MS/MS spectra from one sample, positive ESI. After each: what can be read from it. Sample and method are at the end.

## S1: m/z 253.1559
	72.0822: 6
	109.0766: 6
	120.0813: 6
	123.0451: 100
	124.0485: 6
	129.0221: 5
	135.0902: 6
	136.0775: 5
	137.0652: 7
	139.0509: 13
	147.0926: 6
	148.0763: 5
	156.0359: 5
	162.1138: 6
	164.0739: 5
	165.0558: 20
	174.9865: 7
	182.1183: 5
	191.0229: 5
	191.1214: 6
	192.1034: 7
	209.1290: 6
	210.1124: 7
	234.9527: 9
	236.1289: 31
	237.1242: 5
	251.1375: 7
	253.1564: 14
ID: Ion formula probably C13H21N2O3+. (p = 0.53). tR 0.5 min.
Candidates for C13H20N2O3 [M+H]+, with the chance of each: N-(4-aminobutyl)-3-(3,4-dihydroxyphenyl)propanimidic acid, NCCCCNC(=O)CCc1ccc(O)c(O)c1 15%; other 85%
Annotated peaks: 253.1564: precursor; 237.1242: C12H17N2O3+ (loss of CH4); 236.1289: C13H18NO3+ (loss of NH3); 210.1124: C11H16NO3+ (loss of C2H5N); 209.1290: C11H17N2O2+ (loss of C2H4O); 192.1034: C11H14NO2+ (loss of C2H7NO); 182.1183: C10H16NO2+ (loss of C3H5NO); 165.0558: C9H9O3+ (loss of C4H12N2); 162.1138: C7H16NO3+ (loss of C6H5N); 148.0763: C9H10NO+ (loss of C4H11NO2); 147.0926: C9H11N2+ (loss of C4H10O3); 139.0509: C6H7N2O2+ (loss of C7H14O); 136.0775: C8H10NO+ (loss of C5H11NO2); 123.0451: C7H7O2+ (loss of C6H14N2O); 120.0813: C8H10N+ (loss of C5H11NO3); 109.0766: C6H9N2+ (loss of C7H12O3); 72.0822: C4H10N+ (loss of C9H11NO3)

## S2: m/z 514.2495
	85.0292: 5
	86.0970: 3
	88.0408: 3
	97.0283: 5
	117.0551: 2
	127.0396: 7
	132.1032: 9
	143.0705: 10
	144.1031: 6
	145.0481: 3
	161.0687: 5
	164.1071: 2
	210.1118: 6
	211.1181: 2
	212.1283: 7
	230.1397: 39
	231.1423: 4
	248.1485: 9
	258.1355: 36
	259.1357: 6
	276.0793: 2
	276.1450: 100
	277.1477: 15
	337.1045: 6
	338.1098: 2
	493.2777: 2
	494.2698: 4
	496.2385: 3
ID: Candidate ion formulas, none certain: C21H40NO13+, score 0.67. The first would be C21H39NO13 as [M+H]+. Under C21H40NO13+: peaks explained: 276.1450 C12H22NO6+, 259.1357 C16H19O3+, 258.1355 C12H20NO5+, 248.1485 C11H22NO5+, 230.1397 C11H20NO4+, 212.1283 C11H18NO3+, 144.1031 C7H14NO2+, 143.0705 C7H11O3+, 132.1032 C6H14NO2+, 127.0396 C6H7O3+, 97.0283 C5H5O2+, 85.0292 C4H5O2+. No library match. tR 0.6 min.

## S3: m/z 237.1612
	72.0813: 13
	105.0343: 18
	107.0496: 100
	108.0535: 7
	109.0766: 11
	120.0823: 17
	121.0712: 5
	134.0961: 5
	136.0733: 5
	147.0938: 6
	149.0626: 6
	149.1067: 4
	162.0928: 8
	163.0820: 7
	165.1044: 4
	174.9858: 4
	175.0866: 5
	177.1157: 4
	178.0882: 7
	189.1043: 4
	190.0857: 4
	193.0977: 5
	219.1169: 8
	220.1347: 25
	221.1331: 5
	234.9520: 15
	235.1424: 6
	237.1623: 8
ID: Ion formula probably C13H21N2O2+. (p = 0.57). tR 0.6 min.
Candidates for C13H20N2O2 [M+H]+, with the chance of each: N-(4-aminobutyl)-3-(4-hydroxyphenyl)propanimidic acid, NCCCCNC(=O)CCc1ccc(O)cc1 14%; other 86%
Annotated peaks: 237.1623: precursor; 220.1347: C13H18NO2+ (loss of NH3); 193.0977: C10H13N2O2+ (loss of C3H8); 189.1043: C11H13N2O+ (loss of C2H8O); 178.0882: C10H12NO2+ (loss of C3H9N); 175.0866: C10H11N2O+ (loss of C3H10O); 162.0928: C10H12NO+ (loss of C3H9NO); 147.0938: C9H11N2+ (loss of C4H10O2); 134.0961: C9H12N+ (loss of C4H9NO2); 120.0823: C8H10N+ (loss of C5H11NO2); 109.0766: C6H9N2+ (loss of C7H12O2); 107.0496: C7H7O+ (loss of C6H14N2O); 105.0343: C7H5O+ (loss of C6H16N2O); 72.0813: C4H10N+ (loss of C9H11NO2)

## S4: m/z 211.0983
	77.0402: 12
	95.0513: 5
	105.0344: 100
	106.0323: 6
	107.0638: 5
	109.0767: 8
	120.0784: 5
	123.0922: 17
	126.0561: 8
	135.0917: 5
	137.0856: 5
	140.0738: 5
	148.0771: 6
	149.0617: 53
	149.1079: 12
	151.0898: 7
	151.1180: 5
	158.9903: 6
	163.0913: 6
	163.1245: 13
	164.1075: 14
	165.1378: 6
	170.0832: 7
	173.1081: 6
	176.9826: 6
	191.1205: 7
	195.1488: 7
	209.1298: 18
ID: Likely formula C11H14O4 ([M+H]+, ion C11H15O4+). (p = 0.77). tR 0.7 min.
Candidates for C11H14O4 [M+H]+, with the chance of each: 2-(2-Hydroxyethoxy)ethyl benzoate, O=C(OCCOCCO)c1ccccc1 32%; 2-(methoxymethoxy)ethyl benzoate, COCOCCOC(=O)c1ccccc1 4%; other 64%
Annotated peaks: 149.0617: C9H9O2+ (loss of C2H6O2); 105.0344: C7H5O+ (loss of C4H10O3); 95.0513: C6H7O+ (loss of C5H8O3); 77.0402: C6H5+ (loss of C5H10O4)

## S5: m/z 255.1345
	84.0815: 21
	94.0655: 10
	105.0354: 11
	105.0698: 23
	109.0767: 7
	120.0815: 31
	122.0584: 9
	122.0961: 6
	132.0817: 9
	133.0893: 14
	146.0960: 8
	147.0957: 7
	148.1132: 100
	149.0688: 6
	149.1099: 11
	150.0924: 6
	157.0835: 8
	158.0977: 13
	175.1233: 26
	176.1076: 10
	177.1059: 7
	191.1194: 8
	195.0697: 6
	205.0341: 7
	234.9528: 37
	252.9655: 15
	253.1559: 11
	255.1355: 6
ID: Ion formula probably C12H19N2O4+. A better scan would help confirm this. (p = 0.76). tR 0.7 min.
Annotated peaks: 255.1355: precursor; 191.1194: C11H15N2O+ (loss of CH2O2 + H2O); 176.1076: C11H14NO+ (loss of CH5NO3); 175.1233: C11H15N2+ (loss of CH4O4); 158.0977: C11H12N+ (loss of CH7NO4); 150.0924: C9H12NO+ (loss of C3H7NO3); 149.1099: C9H13N2+ (loss of C3H6O4); 148.1132: C10H14N+ (loss of C2H5NO4); 146.0960: C10H12N+ (loss of C2H7NO4); 132.0817: C9H10N+ (loss of C3H9NO4); 122.0961: C8H12N+ (loss of C4H7NO4); 120.0815: C8H10N+ (loss of C4H9NO4); 109.0767: C6H9N2+ (loss of C6H10O4); 105.0698: C8H9+ (loss of C4H10N2O4); 105.0354: C7H5O+ (loss of C5H14N2O3); 94.0655: C6H8N+ (loss of C6H11NO4); 84.0815: C5H10N+ (loss of C7H9NO4)

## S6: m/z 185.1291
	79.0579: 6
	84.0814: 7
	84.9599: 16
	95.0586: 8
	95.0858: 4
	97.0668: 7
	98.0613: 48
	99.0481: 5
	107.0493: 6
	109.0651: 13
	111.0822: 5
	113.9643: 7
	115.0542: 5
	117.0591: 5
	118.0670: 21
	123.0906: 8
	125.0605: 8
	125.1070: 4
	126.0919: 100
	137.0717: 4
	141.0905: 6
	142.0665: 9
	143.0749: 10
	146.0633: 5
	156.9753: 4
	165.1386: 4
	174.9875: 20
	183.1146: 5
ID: Likely formula C9H16N2O2 ([M+H]+, ion C9H17N2O2+). (p = 0.84). tR 0.8 min.
Candidates for C9H16N2O2 [M+H]+, with the chance of each: N-[3-(2-oxopyrrolidin-1-yl)propyl]acetamide, CC(=O)NCCCN1CCCC1=O 45%; other 55%
Annotated peaks: 141.0905: C8H13O2+ (loss of CH4N2); 137.0717: C7H9N2O+ (loss of C2H8O); 126.0919: C7H12NO+ (loss of C2H5NO); 125.1070: C7H13N2+ (loss of C2H4O2); 125.0605: C7H9O2+ (loss of C2H8N2); 123.0906: C7H11N2+ (loss of C2H6O2); 118.0670: C8H8N+ (loss of CH9NO2); 111.0822: C7H11O+ (loss of C2H6N2O); 109.0651: C7H9O+ (loss of C2H8N2O); 107.0493: C7H7O+ (loss of C2H10N2O); 98.0613: C5H8NO+ (loss of C4H9NO); 97.0668: C6H9O+ (loss of C3H8N2O); 95.0858: C7H11+ (loss of C2H6N2O2); 84.0814: C5H10N+ (loss of C4H7NO2)

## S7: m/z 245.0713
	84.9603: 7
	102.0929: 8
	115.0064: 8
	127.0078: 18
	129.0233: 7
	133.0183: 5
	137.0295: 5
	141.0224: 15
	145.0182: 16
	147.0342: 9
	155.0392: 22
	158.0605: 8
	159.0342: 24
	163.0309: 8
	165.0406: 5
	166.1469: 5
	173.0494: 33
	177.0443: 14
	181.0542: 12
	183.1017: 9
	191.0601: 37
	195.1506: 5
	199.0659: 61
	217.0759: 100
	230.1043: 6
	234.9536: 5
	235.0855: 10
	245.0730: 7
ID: Mass differences fit CO to 217.0759, CH2O2 to 199.0659, CH2O2 + H2O to 181.0542. Candidate ion formulas, none certain: C8H13N4O3S+, score 0.63. The first would be C8H12N4O3S as [M+H]+. Under C8H13N4O3S+: main product ions: 217.0759 C7H13N4O2S+, 199.0659 C7H11N4OS+, 191.0601 C5H11N4O2S+, 181.0542 C7H9N4S+, 177.0443 C4H9N4O2S+, 173.0494 C5H9N4OS+, 165.0406 C6H5N4O2+, 159.0342 C4H7N4OS+, 155.0392 C5H7N4S+, 141.0224 C4H5N4S+, 102.0929 C5H12NO+. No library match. tR 0.9 min.

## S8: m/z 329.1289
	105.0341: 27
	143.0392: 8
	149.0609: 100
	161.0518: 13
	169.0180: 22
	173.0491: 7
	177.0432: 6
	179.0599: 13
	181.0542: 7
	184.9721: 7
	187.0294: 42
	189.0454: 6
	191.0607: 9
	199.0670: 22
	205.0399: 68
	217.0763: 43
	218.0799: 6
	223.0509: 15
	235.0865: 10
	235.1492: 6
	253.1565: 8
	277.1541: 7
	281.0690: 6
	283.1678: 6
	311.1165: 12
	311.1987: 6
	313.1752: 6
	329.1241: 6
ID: Reads as metal adduct ion. (p = 0.60). tR 1.0 min.

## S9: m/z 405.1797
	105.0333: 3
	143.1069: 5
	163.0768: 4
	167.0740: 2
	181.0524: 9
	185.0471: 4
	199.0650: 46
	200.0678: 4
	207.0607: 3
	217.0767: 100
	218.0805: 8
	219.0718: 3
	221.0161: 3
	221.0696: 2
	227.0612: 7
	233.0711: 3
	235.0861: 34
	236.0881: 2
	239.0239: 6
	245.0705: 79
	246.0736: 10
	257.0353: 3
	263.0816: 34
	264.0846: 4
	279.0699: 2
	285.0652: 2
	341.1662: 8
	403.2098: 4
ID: Candidate ion formulas, none certain: C19H25N4O6+, score 0.23. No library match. tR 1.0 min.

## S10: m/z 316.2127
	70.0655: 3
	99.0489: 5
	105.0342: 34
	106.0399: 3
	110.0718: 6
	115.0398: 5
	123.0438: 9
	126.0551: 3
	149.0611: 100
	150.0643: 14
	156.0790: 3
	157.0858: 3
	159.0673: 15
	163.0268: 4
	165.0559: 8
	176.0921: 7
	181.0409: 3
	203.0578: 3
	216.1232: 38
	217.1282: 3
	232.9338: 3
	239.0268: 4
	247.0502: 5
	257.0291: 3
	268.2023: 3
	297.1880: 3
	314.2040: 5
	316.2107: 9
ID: [M+H]+ of C16H29NO5; a weak lead is COC(=O)CCC(=O)OCCN1C(C)(C)CC(O)CC1(C)C or something close to it. (p = 0.52). tR 1.2 min.
Candidates for C16H29NO5 [M+H]+, with the chance of each: COC(=O)CCC(=O)OCCN1C(C)(C)CC(O)CC1(C)C 41%; C=C(CC(=O)OC)OOCCN1C(C)(C)CC(O)CC1(C)C 7%; COC(=O)CCC(=O)OCCN1C(C)(C)CCC(O)C1(C)C 5%; other 47%
Annotated peaks: 216.1232: C10H18NO4+ (loss of C6H12O); 176.0921: C7H14NO4+ (loss of C9H16O); 165.0559: C9H9O3+ (loss of C7H21NO2); 159.0673: C7H11O4+ (loss of C9H19NO); 149.0611: C9H9O2+ (loss of C7H21NO3); 123.0438: C7H7O2+ (loss of C9H23NO3); 115.0398: C5H7O3+; 105.0342: C7H5O+

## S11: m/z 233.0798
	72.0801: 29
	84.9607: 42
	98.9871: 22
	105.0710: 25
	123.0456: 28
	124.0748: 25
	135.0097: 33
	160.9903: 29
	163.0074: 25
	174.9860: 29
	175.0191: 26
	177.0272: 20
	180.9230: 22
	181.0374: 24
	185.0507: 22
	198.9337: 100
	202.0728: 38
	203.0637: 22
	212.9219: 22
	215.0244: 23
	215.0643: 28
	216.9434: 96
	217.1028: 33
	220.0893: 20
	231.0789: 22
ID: Reads as inorganic or metal-containing ion. A better scan would help confirm this. (p = 0.77). tR 1.3 min.

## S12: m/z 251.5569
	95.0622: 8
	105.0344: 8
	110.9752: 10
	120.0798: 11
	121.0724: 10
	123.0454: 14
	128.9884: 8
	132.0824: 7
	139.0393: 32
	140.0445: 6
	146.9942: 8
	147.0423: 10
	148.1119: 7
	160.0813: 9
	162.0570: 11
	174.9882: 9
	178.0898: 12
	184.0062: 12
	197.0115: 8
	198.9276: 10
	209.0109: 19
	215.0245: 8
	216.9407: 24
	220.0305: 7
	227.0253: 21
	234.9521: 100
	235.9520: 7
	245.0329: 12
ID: No confident formula. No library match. tR 1.4 min.

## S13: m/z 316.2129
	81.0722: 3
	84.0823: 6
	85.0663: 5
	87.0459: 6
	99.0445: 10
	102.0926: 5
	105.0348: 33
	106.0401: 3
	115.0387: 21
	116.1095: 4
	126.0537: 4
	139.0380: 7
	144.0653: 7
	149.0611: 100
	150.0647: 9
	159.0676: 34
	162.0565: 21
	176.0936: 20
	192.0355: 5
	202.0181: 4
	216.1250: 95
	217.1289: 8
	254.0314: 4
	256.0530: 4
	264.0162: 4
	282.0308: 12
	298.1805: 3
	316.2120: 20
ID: [M+H]+ of C16H29NO5; a weak lead is COC(=O)CCC(=O)OCCN1C(C)(C)CC(O)CC1(C)C or something close to it. (p = 0.52). tR 1.5 min.
Candidates for C16H29NO5 [M+H]+, with the chance of each: COC(=O)CCC(=O)OCCN1C(C)(C)CC(O)CC1(C)C 41%; C=C(CC(=O)OC)OOCCN1C(C)(C)CC(O)CC1(C)C 7%; COC(=O)CCC(=O)OCCN1C(C)(C)CCC(O)C1(C)C 5%; other 47%
Annotated peaks: 316.2120: precursor; 216.1250: C10H18NO4+ (loss of C6H12O); 176.0936: C7H14NO4+ (loss of C9H16O); 162.0565: C9H8NO2+ (loss of C7H22O3); 159.0676: C7H11O4+ (loss of C9H19NO); 149.0611: C9H9O2+ (loss of C7H21NO3); 144.0653: C6H10NO3+ (loss of C10H20O2); 139.0380: C7H7O3+ (loss of C9H23NO2); 115.0387: C5H7O3+; 105.0348: C7H5O+; 102.0926: C5H12NO+; 99.0445: C5H7O2+; 87.0459: C4H7O2+; 85.0663: C5H9O+; 84.0823: C5H10N+

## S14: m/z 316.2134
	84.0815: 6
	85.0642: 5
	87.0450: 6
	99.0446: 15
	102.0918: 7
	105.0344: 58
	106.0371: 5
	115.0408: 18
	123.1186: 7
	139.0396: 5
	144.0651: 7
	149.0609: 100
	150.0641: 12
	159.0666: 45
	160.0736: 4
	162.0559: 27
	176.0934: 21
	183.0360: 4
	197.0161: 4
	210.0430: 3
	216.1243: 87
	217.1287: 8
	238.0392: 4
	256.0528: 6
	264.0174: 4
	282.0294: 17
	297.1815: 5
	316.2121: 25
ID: [M+H]+ of C16H29NO5; a weak lead is COC(=O)CCC(=O)OCCN1C(C)(C)CC(O)CC1(C)C or something close to it. (p = 0.52). tR 1.5 min.
Candidates for C16H29NO5 [M+H]+, with the chance of each: COC(=O)CCC(=O)OCCN1C(C)(C)CC(O)CC1(C)C 41%; C=C(CC(=O)OC)OOCCN1C(C)(C)CC(O)CC1(C)C 7%; COC(=O)CCC(=O)OCCN1C(C)(C)CCC(O)C1(C)C 5%; other 47%
Annotated peaks: 316.2121: precursor; 216.1243: C10H18NO4+ (loss of C6H12O); 176.0934: C7H14NO4+ (loss of C9H16O); 162.0559: C9H8NO2+ (loss of C7H22O3); 159.0666: C7H11O4+ (loss of C9H19NO); 149.0609: C9H9O2+ (loss of C7H21NO3); 144.0651: C6H10NO3+ (loss of C10H20O2); 139.0396: C7H7O3+ (loss of C9H23NO2); 123.1186: C9H15+ (loss of C7H15NO5); 115.0408: C5H7O3+; 105.0344: C7H5O+; 102.0918: C5H12NO+; 99.0446: C5H7O2+; 87.0450: C4H7O2+; 85.0642: C5H9O+; 84.0815: C5H10N+

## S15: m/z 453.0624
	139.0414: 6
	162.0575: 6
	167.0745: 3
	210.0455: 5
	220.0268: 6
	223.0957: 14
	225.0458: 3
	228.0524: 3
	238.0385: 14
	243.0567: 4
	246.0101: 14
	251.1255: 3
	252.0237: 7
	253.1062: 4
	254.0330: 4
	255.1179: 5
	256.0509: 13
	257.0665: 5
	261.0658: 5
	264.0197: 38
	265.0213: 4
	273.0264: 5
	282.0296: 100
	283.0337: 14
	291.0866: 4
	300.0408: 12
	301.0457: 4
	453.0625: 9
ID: Candidate ion formulas, none certain: C18H17N2O10S+, score 0.25. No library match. tR 1.6 min.

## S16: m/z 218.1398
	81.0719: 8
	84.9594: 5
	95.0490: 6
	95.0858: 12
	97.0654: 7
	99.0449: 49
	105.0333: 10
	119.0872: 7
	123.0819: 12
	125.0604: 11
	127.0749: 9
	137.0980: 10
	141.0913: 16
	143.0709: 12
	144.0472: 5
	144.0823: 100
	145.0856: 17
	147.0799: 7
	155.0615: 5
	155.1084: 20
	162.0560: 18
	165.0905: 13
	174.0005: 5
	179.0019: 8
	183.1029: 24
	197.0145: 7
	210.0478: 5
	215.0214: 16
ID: Likely formula C10H16O4 ([M+NH4]+, ion C10H20NO4+). (p = 0.97). tR 1.6 min.
Candidates for C10H16O4 [M+NH4]+, with the chance of each: 6,9-dioxo-decanoic acid, CC(=O)CCC(=O)CCCCC(=O)O 32%; 4-acetyl-4-hydroxyoctane-2,7-dione, CC(=O)CCC(O)(CC(C)=O)C(C)=O 3%; other 65%
Annotated peaks: 183.1029: C10H15O3+ (loss of H2O + NH3); 165.0905: C10H13O2+ (loss of 2 H2O + NH3); 155.1084: C9H15O2+ (loss of CH5NO2); 147.0799: C10H11O+ (loss of H9NO3); 143.0709: C7H11O3+ (loss of C3H9NO); 141.0913: C8H13O2+ (loss of C2H7NO2); 137.0980: C9H13O+ (loss of CH7NO3); 127.0749: C7H11O2+ (loss of C3H9NO2); 125.0604: C7H9O2+ (loss of C3H11NO2); 123.0819: C8H11O+ (loss of C2H9NO3); 119.0872: C9H11+ (loss of CH9NO4); 105.0333: C7H5O+ (loss of C3H15NO3); 99.0449: C5H7O2+ (loss of C5H13NO2); 97.0654: C6H9O+ (loss of C4H11NO3); 95.0858: C7H11+ (loss of C3H9NO4); 95.0490: C6H7O+ (loss of C4H13NO3); 81.0719: C6H9+ (loss of C4H11NO4)

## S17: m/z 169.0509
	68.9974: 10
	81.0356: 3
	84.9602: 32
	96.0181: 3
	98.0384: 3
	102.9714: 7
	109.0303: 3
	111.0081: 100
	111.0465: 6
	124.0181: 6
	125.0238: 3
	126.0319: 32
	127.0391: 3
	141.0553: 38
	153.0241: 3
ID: [M+H]+ of C8H8O4; best candidate, uncertain: 2,6-Dimethoxyquinone, COC1=CC(=O)C=C(OC)C1=O. (p = 0.60). tR 1.6 min.
Candidates for C8H8O4 [M+H]+, with the chance of each: 2,6-Dimethoxyquinone, COC1=CC(=O)C=C(OC)C1=O 60%; 2,5-Dimethoxy-1,4-benzoquinone, COC1=CC(=O)C(OC)=CC1=O 14%; 4,5-dimethoxycyclohexa-3,5-diene-1,2-dione, COC1=CC(=O)C(=O)C=C1OC 5%; 3,5-dimethoxycyclohexa-3,5-diene-1,2-dione, COC1=CC(=O)C(=O)C(OC)=C1 4%; other 17%
Annotated peaks: 141.0553: C7H9O3+ (loss of CO); 111.0465: C6H7O2+ (loss of C2H2O2); 111.0081: C5H3O3+ (loss of C3H6O); 68.9974: C3HO2+ (loss of C5H8O2)

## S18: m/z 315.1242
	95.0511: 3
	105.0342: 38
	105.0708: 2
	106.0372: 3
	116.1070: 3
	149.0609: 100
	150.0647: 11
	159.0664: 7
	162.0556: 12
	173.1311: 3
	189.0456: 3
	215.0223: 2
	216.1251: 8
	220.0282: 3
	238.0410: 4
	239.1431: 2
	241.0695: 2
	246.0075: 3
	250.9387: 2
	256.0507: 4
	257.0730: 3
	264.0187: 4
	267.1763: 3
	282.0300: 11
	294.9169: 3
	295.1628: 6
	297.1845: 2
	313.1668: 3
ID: Likely Diethylene glycol dibenzoate, O=C(OCCOCCOC(=O)c1ccccc1)c1ccccc1 (C18H18O5, [M+H]+). (p = 0.82). tR 1.7 min.
Candidates for C18H18O5 [M+H]+, with the chance of each: Diethylene glycol dibenzoate, O=C(OCCOCCOC(=O)c1ccccc1)c1ccccc1 82%; other 18%
Annotated peaks: 159.0664: C7H11O4+ (loss of C11H8O); 149.0609: C9H9O2+ (loss of C9H10O3); 105.0342: C7H5O+ benzoyl

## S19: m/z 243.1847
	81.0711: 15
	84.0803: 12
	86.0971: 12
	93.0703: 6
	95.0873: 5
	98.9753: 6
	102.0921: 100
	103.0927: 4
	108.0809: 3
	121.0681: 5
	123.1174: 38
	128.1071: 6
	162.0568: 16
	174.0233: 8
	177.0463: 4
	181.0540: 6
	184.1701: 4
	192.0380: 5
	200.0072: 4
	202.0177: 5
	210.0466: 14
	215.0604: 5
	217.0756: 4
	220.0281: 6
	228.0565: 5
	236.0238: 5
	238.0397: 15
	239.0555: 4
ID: By mass alone: 95.0873 C7H11+, 86.0971 C5H12N+, 84.0803 C5H10N+, 81.0711 C6H9+. No confident formula. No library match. tR 1.7 min.

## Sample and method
Sample origin: Homo sapiens
Acquired on: impact
Material: Urine
Method: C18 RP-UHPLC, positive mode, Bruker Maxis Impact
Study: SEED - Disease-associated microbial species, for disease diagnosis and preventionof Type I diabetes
